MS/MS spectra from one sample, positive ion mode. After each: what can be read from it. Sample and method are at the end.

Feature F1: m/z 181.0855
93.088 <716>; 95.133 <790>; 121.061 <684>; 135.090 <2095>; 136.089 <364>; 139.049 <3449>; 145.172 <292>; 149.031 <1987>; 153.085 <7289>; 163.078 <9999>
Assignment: Tentative composition C10H13O3+. A better scan would help confirm this. Some main peaks are unassigned, so the spectrum may be mixed. Retention 680 s.

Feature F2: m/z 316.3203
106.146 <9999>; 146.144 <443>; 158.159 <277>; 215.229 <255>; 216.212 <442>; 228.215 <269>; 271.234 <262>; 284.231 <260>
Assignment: Tentative composition C19H42NO2+. A better scan would help confirm this. Some main peaks are unassigned, so the spectrum may be mixed. Retention 681 s.

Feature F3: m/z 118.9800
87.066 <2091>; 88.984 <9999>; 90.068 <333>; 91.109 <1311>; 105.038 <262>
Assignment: Likely inorganic or metal-containing ion. A better scan would help confirm this. Retention 681 s.

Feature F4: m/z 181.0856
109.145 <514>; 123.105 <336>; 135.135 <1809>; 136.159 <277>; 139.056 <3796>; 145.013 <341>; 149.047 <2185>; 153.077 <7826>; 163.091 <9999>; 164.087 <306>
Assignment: Tentative composition C10H13O3+. A better scan would help confirm this. Some main peaks are unassigned, so the spectrum may be mixed. Retention 681 s.

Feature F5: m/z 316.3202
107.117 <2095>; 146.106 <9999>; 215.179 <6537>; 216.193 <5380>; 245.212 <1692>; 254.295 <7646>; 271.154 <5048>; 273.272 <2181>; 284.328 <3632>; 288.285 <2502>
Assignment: Tentative composition C19H42NO2+. A better scan would help confirm this. Some main peaks are unassigned, so the spectrum may be mixed. Retention 682 s.

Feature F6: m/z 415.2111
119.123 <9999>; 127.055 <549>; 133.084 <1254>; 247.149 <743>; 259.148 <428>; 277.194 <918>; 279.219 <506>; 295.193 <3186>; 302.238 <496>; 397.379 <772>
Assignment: Tentative composition C22H32NaO6+. A better scan would help confirm this. Some main peaks are unassigned, so the spectrum may be mixed. Retention 682 s.

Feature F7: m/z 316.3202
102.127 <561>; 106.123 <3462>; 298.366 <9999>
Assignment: Tentative composition C19H42NO2+. A better scan would help confirm this. Some main peaks are unassigned, so the spectrum may be mixed. Retention 683 s.

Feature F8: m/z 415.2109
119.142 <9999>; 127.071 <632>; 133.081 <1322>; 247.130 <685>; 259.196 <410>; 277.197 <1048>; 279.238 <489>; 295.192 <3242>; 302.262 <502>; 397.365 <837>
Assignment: Tentative composition C22H32NaO6+. A better scan would help confirm this. Some main peaks are unassigned, so the spectrum may be mixed. Retention 683 s.

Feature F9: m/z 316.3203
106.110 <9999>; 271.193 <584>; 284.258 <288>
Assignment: Tentative composition C19H42NO2+. A better scan would help confirm this. Some main peaks are unassigned, so the spectrum may be mixed. Retention 684 s.

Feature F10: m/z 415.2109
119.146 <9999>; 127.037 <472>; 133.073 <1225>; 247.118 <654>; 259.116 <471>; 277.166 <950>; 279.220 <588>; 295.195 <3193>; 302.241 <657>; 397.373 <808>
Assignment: Tentative composition C22H32NaO6+. A better scan would help confirm this. Some main peaks are unassigned, so the spectrum may be mixed. Retention 684 s.

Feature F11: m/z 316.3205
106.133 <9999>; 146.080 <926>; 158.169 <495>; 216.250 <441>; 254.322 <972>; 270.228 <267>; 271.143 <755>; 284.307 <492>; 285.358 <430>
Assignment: Tentative composition C19H42NO2+. A better scan would help confirm this. Some main peaks are unassigned, so the spectrum may be mixed. Retention 685 s.

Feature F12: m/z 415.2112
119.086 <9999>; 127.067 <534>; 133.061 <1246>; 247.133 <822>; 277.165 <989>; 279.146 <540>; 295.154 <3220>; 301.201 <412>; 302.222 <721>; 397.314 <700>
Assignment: Tentative composition C24H31O6+. A better scan would help confirm this. Retention 685 s.
Peak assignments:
119.086 C9H11+
247.133 C15H19O3+
277.165 C13H25O6+
295.154 C16H23O5+

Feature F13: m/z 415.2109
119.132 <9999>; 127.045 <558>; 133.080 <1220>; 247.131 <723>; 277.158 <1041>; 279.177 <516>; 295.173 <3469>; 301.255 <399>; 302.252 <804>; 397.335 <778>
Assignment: Tentative composition C22H32NaO6+. A better scan would help confirm this. Some main peaks are unassigned, so the spectrum may be mixed. Retention 686 s.

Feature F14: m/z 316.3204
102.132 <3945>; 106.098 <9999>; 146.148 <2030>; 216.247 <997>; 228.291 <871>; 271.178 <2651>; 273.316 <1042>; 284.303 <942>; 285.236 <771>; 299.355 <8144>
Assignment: Tentative composition C19H42NO2+. A better scan would help confirm this. Some main peaks are unassigned, so the spectrum may be mixed. Retention 686 s.

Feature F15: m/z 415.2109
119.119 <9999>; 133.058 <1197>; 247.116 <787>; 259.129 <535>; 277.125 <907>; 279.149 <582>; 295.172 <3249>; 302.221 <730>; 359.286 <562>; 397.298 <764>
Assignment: Tentative composition C22H32NaO6+. A better scan would help confirm this. Some main peaks are unassigned, so the spectrum may be mixed. Retention 686 s.

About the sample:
Species: Homo sapiens
Mass spectrometer: LTQ Orbitrap Velos (Thermo Scientific)
Material: maternal plasma
Title: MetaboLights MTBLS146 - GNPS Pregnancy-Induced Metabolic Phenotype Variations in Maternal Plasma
